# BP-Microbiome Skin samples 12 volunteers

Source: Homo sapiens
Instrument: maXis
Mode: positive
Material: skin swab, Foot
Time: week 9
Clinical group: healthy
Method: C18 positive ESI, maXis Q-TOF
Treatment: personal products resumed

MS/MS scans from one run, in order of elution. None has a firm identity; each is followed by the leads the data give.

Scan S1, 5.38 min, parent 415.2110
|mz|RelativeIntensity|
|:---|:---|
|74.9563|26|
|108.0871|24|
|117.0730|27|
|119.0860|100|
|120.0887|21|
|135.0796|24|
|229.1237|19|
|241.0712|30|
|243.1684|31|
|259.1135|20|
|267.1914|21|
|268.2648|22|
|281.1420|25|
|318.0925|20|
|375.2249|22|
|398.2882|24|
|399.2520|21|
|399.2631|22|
Best ion formula, uncertain: C24H31O6+. Some main peaks are unassigned, so the spectrum may be mixed.

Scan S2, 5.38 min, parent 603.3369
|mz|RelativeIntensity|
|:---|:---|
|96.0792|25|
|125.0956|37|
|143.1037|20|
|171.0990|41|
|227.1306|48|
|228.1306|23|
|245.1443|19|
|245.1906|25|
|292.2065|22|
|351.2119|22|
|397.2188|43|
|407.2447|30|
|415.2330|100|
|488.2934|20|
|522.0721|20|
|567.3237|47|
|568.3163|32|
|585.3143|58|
Best ion formula, uncertain: C30H51O12+. This scan alone may not settle the call.

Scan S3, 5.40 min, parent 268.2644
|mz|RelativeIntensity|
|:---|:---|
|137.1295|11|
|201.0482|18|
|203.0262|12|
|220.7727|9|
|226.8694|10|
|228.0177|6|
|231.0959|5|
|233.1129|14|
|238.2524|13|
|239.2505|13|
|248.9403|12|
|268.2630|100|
Best ion formula, uncertain: C17H34NO+. This scan alone may not settle the call.

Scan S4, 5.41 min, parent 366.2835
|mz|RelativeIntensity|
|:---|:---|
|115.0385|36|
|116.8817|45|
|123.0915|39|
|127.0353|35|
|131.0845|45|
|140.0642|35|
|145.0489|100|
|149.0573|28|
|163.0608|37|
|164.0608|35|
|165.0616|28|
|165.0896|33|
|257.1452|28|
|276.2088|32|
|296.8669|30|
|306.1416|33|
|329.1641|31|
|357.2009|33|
Best ion formula, uncertain: C18H40NO6+. This scan alone may not settle the call.

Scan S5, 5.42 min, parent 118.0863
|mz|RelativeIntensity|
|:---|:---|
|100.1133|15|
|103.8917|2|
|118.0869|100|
Best ion formula, uncertain: C5H12NO2+. This scan alone may not settle the call.

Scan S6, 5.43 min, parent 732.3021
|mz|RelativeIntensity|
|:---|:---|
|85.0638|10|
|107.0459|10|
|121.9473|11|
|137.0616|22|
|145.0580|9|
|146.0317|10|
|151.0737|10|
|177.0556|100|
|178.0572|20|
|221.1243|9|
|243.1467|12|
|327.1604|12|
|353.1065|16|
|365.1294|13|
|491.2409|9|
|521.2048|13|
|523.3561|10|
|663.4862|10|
Best ion formula, uncertain: C40H46NO12+. (p = 0.59).
Structure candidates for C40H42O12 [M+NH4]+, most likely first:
- COc1cc(C=CC(=O)OCC(Cc2ccc(O)c(OC)c2)C(COC(=O)C=Cc2ccc(O)c(OC)c2)Cc2ccc(O)c(OC)c2)ccc1O, p=0.38
- COc1cc(C=CC(=O)Oc2ccc(CC(CO)C(CO)Cc3ccc(OC(=O)C=Cc4ccc(O)c(OC)c4)c(OC)c3)cc2OC)ccc1O, p=0.06
- other, p=0.56
Assigned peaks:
- m/z 365.1294 C29H17+
- m/z 353.1065 C13H21O11+
- m/z 327.1604 C20H23O4+
- m/z 177.0556 C10H9O3+
- m/z 85.0638 C5H9O+

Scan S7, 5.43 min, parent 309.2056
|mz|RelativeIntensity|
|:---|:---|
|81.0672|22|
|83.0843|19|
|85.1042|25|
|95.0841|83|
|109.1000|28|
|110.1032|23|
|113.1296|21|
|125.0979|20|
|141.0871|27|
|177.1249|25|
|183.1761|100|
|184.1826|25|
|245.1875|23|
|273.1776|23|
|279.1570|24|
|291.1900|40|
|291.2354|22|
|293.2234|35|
Best ion formula, uncertain: C18H29O4+. Some main peaks are unassigned, so the spectrum may be mixed.

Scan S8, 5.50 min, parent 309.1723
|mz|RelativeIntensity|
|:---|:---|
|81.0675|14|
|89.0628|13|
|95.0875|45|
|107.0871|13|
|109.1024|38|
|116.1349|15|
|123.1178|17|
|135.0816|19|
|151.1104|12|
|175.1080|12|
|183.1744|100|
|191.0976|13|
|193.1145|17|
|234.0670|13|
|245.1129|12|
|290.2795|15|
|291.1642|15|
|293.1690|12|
Best ion formula, uncertain: C14H29O5S+.

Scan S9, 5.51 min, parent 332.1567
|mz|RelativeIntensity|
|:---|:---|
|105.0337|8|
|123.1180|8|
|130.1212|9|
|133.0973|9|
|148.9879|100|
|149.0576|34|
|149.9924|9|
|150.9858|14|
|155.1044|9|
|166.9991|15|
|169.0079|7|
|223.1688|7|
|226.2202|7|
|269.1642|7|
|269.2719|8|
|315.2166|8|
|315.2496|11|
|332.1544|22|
Small ions: 123.1180 C9H15+.

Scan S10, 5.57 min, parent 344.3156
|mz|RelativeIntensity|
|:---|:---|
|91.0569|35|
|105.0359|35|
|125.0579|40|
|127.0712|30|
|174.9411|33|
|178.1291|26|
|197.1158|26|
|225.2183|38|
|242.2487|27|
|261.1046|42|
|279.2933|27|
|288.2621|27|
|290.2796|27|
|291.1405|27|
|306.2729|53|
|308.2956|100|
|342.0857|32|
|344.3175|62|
Ion formula C20H42NO3+; adduct and structure open. Some main peaks are unassigned, so the spectrum may be mixed.

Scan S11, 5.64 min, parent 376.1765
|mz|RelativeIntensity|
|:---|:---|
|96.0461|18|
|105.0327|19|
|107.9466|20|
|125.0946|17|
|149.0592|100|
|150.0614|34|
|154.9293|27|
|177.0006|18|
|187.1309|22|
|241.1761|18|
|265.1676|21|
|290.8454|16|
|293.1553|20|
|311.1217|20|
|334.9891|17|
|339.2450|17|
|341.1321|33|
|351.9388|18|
Best ion formula, uncertain: C20H26NO6+. This scan alone may not settle the call. Some main peaks are unassigned, so the spectrum may be mixed.

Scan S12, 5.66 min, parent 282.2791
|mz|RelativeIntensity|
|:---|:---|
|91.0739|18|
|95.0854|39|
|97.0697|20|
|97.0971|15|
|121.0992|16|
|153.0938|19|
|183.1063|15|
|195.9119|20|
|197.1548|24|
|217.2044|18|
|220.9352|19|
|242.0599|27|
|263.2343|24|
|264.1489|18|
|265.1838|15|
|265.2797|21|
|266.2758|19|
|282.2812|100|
Best ion formula, uncertain: C18H36NO+. Some main peaks are unassigned, so the spectrum may be mixed.

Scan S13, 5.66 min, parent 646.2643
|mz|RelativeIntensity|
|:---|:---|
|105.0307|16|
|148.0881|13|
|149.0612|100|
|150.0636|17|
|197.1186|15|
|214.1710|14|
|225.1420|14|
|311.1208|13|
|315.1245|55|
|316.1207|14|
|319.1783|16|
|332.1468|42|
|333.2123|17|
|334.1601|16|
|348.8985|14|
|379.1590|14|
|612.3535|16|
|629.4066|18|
Best ion formula, uncertain: C36H40NO10+. Another ion of the same compound would help confirm this.

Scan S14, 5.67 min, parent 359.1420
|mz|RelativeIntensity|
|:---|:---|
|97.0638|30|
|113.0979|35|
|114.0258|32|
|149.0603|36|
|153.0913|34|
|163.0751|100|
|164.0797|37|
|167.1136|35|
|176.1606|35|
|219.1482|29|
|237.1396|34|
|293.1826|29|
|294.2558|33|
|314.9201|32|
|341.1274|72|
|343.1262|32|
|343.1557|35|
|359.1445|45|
Best ion formula, uncertain: C19H23N2O3S+. Some main peaks are unassigned, so the spectrum may be mixed.

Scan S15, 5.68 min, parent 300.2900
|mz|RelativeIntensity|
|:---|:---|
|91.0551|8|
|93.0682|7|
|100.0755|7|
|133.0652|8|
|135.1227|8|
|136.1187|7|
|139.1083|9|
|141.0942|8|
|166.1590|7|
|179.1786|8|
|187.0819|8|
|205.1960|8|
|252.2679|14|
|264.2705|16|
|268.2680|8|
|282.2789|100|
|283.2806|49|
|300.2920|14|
C18H38NO2+; most likely C18H37NO2 as [M+H]+. No structure assigned. (p = 0.83).
Assigned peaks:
- m/z 300.2920 C18H38NO2+ (precursor)
- m/z 282.2789 C18H36NO+ (loss of H2O)
- m/z 264.2705 C18H34N+ (loss of 2 H2O)
- m/z 252.2679 C17H34N+ (loss of CH4O2)
- m/z 205.1960 C15H25+ (loss of C3H13NO2)
- m/z 100.0755 C5H10NO+
- m/z 91.0551 C7H7+
